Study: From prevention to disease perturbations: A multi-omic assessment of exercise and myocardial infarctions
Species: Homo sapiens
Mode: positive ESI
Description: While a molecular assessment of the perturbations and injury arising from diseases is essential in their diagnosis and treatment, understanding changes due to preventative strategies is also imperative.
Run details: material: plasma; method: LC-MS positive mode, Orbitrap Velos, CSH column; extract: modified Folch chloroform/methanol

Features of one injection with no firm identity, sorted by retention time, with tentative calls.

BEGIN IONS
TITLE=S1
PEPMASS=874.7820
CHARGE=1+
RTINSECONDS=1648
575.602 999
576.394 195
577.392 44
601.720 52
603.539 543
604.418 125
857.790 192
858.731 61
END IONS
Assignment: Ion formula probably C55H104NO6+. This scan alone may not settle the call.

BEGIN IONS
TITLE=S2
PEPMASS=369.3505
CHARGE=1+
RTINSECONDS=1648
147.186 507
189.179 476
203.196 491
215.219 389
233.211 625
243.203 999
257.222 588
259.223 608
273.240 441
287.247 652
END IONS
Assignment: Ion formula probably C27H45+. This scan alone may not settle the call. Some main peaks are unassigned, so the spectrum may be mixed.

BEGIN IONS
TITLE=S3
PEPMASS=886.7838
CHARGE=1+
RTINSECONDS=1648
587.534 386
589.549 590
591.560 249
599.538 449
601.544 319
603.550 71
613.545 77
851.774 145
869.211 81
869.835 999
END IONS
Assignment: Ion formula probably C56H104NO6+. Some main peaks are unassigned, so the spectrum may be mixed.

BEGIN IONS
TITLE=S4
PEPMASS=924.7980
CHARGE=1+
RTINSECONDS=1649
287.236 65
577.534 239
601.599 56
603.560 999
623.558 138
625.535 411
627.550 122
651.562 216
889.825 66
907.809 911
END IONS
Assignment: The ion is C59H106NO6+. This scan alone may not settle the call.

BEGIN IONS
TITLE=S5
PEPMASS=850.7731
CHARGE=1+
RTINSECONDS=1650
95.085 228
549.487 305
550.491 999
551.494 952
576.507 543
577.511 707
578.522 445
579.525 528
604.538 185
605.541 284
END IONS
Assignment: The ion is C53H102NO6+. What was isolated is the M+2 isotope of that ion.

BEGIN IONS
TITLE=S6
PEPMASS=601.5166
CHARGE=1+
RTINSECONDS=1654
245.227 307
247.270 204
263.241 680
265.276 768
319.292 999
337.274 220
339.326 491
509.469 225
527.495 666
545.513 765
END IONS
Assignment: Ion formula probably C39H69O4+. Some main peaks are unassigned, so the spectrum may be mixed.

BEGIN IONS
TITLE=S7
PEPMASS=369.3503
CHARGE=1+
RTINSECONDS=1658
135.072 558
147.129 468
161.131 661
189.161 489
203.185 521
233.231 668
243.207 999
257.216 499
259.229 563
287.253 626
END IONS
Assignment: Ion formula probably C27H45+. This scan alone may not settle the call. Some main peaks are unassigned, so the spectrum may be mixed.

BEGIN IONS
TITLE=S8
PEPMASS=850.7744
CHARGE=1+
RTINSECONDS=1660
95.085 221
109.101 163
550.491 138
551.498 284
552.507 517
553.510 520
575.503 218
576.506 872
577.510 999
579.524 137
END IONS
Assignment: The ion is C53H102NO6+. What was isolated is the M+2 isotope of that ion.

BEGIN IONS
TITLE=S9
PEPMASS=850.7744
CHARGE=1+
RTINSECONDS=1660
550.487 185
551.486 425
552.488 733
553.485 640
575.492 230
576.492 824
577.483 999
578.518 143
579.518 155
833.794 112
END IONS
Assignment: The ion is C53H102NO6+. What was isolated is the M+2 isotope of that ion.

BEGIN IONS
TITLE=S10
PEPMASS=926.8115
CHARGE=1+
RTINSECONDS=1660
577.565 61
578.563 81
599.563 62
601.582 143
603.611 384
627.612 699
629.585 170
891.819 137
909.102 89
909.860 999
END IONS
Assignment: The ion is C59H108NO6+. This scan alone may not settle the call.

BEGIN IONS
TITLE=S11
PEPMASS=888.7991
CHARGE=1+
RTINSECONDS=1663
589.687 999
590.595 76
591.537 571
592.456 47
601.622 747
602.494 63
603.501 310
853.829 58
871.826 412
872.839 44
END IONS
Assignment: Ion formula probably C56H106NO6+.

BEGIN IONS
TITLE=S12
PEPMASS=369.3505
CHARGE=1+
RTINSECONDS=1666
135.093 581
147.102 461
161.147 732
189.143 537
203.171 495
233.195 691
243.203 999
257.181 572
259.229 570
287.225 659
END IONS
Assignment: Ion formula probably C27H45+. This scan alone may not settle the call. Some main peaks are unassigned, so the spectrum may be mixed.

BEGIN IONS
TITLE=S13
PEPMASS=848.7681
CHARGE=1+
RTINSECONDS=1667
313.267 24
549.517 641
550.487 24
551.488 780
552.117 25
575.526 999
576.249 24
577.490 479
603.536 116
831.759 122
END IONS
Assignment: The ion is C53H102NO6+. This scan alone may not settle the call.

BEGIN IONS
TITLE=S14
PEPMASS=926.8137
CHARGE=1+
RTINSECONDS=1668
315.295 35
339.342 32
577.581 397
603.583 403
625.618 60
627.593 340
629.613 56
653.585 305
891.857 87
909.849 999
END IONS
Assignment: Ion formula probably C59H108NO6+. This scan alone may not settle the call.

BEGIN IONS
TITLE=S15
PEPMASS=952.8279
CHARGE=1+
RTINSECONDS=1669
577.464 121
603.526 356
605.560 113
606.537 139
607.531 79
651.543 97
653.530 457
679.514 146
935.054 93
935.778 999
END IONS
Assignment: Ion formula probably C61H110NO6+. Some main peaks are unassigned, so the spectrum may be mixed.
